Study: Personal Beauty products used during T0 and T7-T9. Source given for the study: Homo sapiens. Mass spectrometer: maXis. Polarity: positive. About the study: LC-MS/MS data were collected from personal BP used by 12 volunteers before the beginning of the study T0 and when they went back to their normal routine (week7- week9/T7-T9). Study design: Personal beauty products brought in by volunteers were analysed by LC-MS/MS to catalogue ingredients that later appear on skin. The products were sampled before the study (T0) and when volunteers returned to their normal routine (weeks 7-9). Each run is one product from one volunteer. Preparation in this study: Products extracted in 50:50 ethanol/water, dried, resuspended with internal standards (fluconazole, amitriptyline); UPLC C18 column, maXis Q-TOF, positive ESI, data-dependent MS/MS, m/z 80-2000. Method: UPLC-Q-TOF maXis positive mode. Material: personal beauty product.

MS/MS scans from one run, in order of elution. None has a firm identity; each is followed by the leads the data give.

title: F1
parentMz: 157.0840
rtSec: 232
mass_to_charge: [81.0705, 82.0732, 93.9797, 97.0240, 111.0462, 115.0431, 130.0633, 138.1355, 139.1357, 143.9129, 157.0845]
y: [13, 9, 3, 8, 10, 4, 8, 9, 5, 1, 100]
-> Ion formula probably C6H14NaO3+. Another ion of the same compound would help confirm this.

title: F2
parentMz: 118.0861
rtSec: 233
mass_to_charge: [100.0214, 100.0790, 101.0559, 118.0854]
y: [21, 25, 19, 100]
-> The ion is C5H12NO2+.

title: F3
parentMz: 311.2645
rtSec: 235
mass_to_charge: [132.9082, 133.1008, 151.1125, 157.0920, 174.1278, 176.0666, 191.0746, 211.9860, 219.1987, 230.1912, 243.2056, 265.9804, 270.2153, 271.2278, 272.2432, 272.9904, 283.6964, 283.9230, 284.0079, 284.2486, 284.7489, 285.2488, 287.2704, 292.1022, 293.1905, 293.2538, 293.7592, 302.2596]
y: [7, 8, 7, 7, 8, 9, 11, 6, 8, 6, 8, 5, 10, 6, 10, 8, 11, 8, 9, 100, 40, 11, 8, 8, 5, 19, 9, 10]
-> Neutral losses: H2O to 293.2538. Formula: undetermined. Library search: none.
